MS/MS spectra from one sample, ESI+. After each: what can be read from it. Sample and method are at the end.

spec = Spectrum(Spectrum="S1", PrecMz=498.2891, Z="1+", mz_array=[165.091, 126.022, 166.095, 346.205, 95.086, 221.190, 123.117, 109.101, 462.268, 81.070], intensity_array=[100, 18, 12, 9, 5, 4, 4, 4, 4, 3], label=["C10H13O2+", "C2H8NO3S+", "", "C17H32NO4S+", "C7H11+", "C15H25O+", "C9H15+", "C8H13+", "", ""])
-> C26H44NO6S+; most likely C26H43NO6S as [M+H]+. No structure assigned. Likely class: Prenol lipids. Confidence 0.85. It comes off at 295 s.
Possible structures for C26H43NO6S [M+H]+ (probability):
Cc1c(C)c2c(c(C)c1O)CCC(C)(CCCC(C)CCCC(C)C(=O)NCCS(=O)(=O)O)O2 (in silico) 0.15
none of these 0.85

spec = Spectrum(Spectrum="S2", PrecMz=227.1066, Z="1+", mz_array=[227.107, 117.070, 149.060, 91.054, 121.065, 167.086, 143.086, 135.044, 123.044, 129.070], intensity_array=[100, 41, 33, 22, 21, 10, 9, 7, 7, 7], label=["precursor", "C9H9+", "C9H9O2+ (C6H6 lost)", "C7H7+", "C8H9O+", "C13H11+ (C2H4O2 lost)", "C11H11+ (C4H4O2 lost)", "C8H7O2+ (C7H8 lost)", "C7H7O2+", "C10H9+ (C5H6O2 lost)"])
-> Tentatively Pinosylvin methyl ether, COc1cc(O)cc(C=Cc2ccccc2)c1 (C15H14O2, [M+H]+). Likely class: Stilbenes. Confidence 0.57. It comes off at 293 s.
Possible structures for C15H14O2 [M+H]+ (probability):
Pinosylvin methyl ether, COc1cc(O)cc(C=Cc2ccccc2)c1 0.57
C=C1C(OC)=CC(=O)C1C=Cc1ccccc1 0.04
5-methoxy-2-[(E)-2-phenylethenyl]phenol, COc1ccc(C=Cc2ccccc2)c(O)c1 0.03
none of these 0.36

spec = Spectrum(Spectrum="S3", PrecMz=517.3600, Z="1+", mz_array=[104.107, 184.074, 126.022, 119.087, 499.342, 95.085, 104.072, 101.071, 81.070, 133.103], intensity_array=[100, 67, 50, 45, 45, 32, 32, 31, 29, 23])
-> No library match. No confident formula. Fragments with one fitting formula: 104.107 C5H14NO+, 101.071 C4H9N2O+, 95.085 C7H11+, 81.070 C6H9+. Possible markers: 104.107 (choline). It comes off at 292 s.

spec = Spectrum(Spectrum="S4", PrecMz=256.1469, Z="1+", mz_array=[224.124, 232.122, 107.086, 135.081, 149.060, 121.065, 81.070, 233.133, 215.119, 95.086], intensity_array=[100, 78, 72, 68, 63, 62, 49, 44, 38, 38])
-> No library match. No confident formula. Fragments with one fitting formula: 107.086 C8H11+, 95.086 C7H11+, 81.070 C6H9+. It comes off at 292 s.

spec = Spectrum(Spectrum="S5", PrecMz=552.2620, Z="1+", mz_array=[197.081, 126.022, 360.220, 198.085, 81.070, 95.086, 135.117, 121.101, 107.087, 234.080], intensity_array=[100, 57, 13, 12, 11, 9, 9, 7, 7, 7], label=["C10H13O4+", "", "", "", "C6H9+", "C7H11+", "C10H15+", "C9H13+", "", ""])
-> Ion formula probably C24H42NO13+. This spectrum alone may not be enough to confirm it. Confidence 0.58. It comes off at 298 s.

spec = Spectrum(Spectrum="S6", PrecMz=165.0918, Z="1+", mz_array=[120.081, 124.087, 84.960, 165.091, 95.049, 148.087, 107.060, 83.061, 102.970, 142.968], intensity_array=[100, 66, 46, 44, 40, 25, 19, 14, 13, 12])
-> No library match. No confident formula. Fragments with one fitting formula: 120.081 C8H10N+. Possible markers: 120.081 (phenylalanine immonium). It comes off at 296 s.

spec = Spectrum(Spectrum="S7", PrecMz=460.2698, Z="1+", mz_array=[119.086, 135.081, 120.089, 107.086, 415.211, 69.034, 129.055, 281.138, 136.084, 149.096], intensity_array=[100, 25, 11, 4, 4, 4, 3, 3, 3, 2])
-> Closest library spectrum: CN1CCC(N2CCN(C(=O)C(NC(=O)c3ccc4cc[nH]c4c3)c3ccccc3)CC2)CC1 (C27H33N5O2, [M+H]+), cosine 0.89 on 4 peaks; too weak to name it. No confident formula. Fragments with one fitting formula: 119.086 C9H11+. It comes off at 294 s.

spec = Spectrum(Spectrum="S8", PrecMz=503.3017, Z="1+", mz_array=[119.086, 485.289, 95.086, 109.101, 81.070, 201.164, 147.117, 107.086, 145.102, 159.117], intensity_array=[100, 68, 47, 45, 44, 42, 41, 38, 36, 34], label=["C9H11+", "C29H41O6+ (H2O lost)", "C7H11+", "C8H13+", "C6H9+", "C15H21+", "C11H15+", "C8H11+", "C11H13+", "C12H15+"])
-> Ion formula probably C29H43O7+. A better scan would help confirm this. Confidence 0.69. It comes off at 296 s.

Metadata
Organism or sample type: Mus musculus
Mass spectrometer: Q Exactive
This injection: treatment: intermittent hypoxia and hypercapnia; material: feces; genotype: Ldlr knockout; time: age 15 weeks; method: RPLC positive mode Q Exactive; medium: high-fat diet; health: obstructive sleep apnea model
Project: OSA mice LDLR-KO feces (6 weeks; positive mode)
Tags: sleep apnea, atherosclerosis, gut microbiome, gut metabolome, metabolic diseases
